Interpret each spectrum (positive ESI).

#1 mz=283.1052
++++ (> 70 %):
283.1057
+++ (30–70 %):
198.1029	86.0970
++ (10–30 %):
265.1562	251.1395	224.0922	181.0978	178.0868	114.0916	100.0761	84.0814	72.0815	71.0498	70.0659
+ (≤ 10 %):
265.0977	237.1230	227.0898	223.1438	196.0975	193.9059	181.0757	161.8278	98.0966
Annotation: Likely formula C14H16N2O3 ([M+Na]+, ion C14H16N2NaO3+). Another ion of the same compound would help confirm this. RT 5.3 min.

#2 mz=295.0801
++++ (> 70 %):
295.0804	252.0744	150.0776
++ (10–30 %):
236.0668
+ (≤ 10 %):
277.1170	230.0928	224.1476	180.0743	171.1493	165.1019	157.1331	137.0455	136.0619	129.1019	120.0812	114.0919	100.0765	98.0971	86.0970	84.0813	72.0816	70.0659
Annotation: Neutral losses: HNCO to 252.0744. Tentative composition C13H12N4NaO3+. Another ion of the same compound would help confirm this. RT 5.3 min.

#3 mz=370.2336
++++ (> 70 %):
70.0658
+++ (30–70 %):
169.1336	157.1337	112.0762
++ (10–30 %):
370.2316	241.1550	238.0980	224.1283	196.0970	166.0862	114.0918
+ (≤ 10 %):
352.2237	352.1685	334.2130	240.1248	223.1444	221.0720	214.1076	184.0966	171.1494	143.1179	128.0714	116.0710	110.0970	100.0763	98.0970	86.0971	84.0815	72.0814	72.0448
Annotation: Fragments: 169.1336 C9H17N2O+, 112.0762 C6H10NO+, 70.0658 C4H8N+. Tentative composition C18H32N3O5+. RT 5.4 min.

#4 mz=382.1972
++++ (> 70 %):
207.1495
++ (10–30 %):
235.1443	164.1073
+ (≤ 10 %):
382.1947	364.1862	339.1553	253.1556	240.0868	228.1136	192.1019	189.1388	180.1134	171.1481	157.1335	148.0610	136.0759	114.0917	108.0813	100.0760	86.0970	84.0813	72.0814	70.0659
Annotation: Fragment formulas: 235.1443 C13H19N2O2+, 207.1495 C12H19N2O+, 164.1073 C10H14NO+. Tentative composition C18H28N3O6+. RT 5.4 min.

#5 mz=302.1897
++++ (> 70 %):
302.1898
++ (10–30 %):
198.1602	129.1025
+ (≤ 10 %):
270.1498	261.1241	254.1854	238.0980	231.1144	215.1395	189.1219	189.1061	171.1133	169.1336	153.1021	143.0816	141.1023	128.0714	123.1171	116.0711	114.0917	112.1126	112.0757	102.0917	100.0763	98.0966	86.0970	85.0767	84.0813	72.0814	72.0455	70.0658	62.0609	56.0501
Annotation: Fragment formulas: 198.1602 C10H20N3O+, 129.1025 C6H13N2O+, 102.0917 C5H12NO+. Tentative composition C14H28N3O2S+. RT 5.4 min.

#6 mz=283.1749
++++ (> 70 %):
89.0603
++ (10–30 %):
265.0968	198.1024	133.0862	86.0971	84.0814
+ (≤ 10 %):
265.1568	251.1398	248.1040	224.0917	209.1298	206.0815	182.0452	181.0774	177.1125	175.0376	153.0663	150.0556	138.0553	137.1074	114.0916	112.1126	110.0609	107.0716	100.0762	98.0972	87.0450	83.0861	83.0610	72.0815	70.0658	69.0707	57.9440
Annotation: Fragments with one fitting formula: 138.0553 C7H8NO2+, 133.0862 C6H13O3+, 89.0603 C4H9O2+, 86.0971 C5H12N+, 84.0814 C5H10N+. RT 5.4 min.

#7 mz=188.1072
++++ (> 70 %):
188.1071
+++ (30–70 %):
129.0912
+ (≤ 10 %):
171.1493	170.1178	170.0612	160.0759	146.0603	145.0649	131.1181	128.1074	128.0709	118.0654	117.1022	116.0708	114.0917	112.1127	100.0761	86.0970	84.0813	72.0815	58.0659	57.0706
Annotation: Tentative composition C12H14NO+. This spectrum alone may not be enough to confirm it. RT 5.4 min.

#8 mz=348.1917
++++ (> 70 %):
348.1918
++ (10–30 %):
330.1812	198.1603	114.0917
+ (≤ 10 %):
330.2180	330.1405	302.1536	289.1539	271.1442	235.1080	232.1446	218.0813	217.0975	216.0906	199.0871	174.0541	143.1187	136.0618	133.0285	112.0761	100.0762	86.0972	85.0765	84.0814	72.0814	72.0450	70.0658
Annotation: Assigned ions: 217.0975 C12H13N2O2+, 198.1603 C10H20N3O+, 114.0917 C6H12NO+. Tentative composition C18H26N3O4+. RT 5.4 min.

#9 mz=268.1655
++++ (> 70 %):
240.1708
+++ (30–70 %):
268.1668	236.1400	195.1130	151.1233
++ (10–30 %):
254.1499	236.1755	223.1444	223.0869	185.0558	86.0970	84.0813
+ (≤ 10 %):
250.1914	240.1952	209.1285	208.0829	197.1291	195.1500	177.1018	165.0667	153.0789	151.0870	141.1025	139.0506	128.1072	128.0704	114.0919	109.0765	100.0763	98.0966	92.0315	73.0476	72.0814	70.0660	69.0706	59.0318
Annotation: Neutral losses: CO to 240.1708, CH4O to 236.1400, CH3NO to 223.1444. Assigned ions: 240.1708 C12H22N3O2+, 195.1130 C10H15N2O2+, 151.1233 C9H15N2+. Likely formula C13H21N3O3 ([M+H]+, ion C13H22N3O3+). RT 5.5 min.

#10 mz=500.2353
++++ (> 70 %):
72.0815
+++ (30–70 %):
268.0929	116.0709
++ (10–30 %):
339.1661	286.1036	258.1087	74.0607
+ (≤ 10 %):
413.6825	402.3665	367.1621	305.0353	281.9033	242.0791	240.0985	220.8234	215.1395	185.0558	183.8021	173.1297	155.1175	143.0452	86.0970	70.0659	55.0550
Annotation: Fragment formulas: 339.1661 C14H27O9+, 286.1036 C11H16N3O6+, 116.0709 C5H10NO2+, 72.0815 C4H10N+. Tentative composition C21H34N5O9+. RT 5.5 min.

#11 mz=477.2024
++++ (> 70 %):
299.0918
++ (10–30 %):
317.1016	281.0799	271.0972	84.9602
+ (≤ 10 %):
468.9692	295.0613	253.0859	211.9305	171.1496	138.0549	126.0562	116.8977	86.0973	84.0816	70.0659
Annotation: Fragments with one fitting formula: 171.1496 C9H19N2O+, 86.0973 C5H12N+. RT 5.5 min.

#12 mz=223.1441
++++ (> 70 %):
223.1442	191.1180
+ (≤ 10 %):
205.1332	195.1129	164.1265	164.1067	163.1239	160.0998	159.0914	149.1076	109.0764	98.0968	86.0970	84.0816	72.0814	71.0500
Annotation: Neutral losses: CH4O to 191.1180. Main product ions: 195.1129 C10H15N2O2+, 191.1180 C11H15N2O+, 86.0970 C5H12N+. Tentative composition C12H19N2O2+. RT 5.5 min.

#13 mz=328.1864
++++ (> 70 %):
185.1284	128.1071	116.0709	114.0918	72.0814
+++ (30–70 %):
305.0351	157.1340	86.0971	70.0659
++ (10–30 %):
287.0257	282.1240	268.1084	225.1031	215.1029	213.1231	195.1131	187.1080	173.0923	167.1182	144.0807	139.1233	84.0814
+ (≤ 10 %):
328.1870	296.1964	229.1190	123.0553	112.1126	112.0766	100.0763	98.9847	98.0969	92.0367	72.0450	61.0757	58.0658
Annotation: Main product ions: 185.1284 C9H17N2O2+, 116.0709 C5H10NO2+, 114.0918 C6H12NO+, 72.0814 C4H10N+. Tentative composition C15H26N3O5+. RT 5.5 min.

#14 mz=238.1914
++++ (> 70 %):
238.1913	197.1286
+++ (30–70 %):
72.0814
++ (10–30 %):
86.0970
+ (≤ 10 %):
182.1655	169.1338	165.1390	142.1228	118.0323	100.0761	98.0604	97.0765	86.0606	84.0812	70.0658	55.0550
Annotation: Fragments with one fitting formula: 142.1228 C8H16NO+, 98.0604 C5H8NO+, 97.0765 C5H9N2+, 86.0970 C5H12N+, 72.0814 C4H10N+. RT 5.5 min.

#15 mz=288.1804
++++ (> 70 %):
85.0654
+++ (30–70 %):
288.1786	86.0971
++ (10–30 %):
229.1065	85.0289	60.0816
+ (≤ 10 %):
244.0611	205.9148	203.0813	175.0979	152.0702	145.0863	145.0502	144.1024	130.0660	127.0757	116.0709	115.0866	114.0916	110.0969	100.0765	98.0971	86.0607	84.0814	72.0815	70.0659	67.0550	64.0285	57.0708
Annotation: Formula candidates: C14H26NO5+ (score 0.81, explains 82%). The first would be C14H25NO5 as [M+H]+. If C14H26NO5+: fragments: 86.0971 C5H12N+, 85.0654 C5H9O+, 85.0289 C4H5O2+, 60.0816 C3H10N+. RT 5.5 min.

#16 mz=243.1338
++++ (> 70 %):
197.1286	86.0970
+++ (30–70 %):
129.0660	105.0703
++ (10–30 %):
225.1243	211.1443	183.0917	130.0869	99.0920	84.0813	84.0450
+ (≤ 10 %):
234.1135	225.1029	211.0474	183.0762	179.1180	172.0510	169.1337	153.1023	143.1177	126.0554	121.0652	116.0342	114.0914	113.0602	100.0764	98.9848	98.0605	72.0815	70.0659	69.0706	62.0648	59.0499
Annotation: Neutral losses: H2O to 225.1243, CH2O2 to 197.1286. Fragments: 197.1286 C10H17N2O2+, 105.0703 C8H9+, 86.0970 C5H12N+. Likely formula C11H18N2O4 ([M+H]+, ion C11H19N2O4+). RT 5.5 min.

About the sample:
Species: Caenorhabditis elegans
Instrument: Q Exactive HF
Study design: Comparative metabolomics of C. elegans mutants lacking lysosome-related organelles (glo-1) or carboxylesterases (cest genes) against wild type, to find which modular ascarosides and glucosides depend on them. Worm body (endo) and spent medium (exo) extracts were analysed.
Material: spent medium (exo-metabolome)
Method: MS2 acquisition: top5
Genotype: glo-1 null mutant
Title: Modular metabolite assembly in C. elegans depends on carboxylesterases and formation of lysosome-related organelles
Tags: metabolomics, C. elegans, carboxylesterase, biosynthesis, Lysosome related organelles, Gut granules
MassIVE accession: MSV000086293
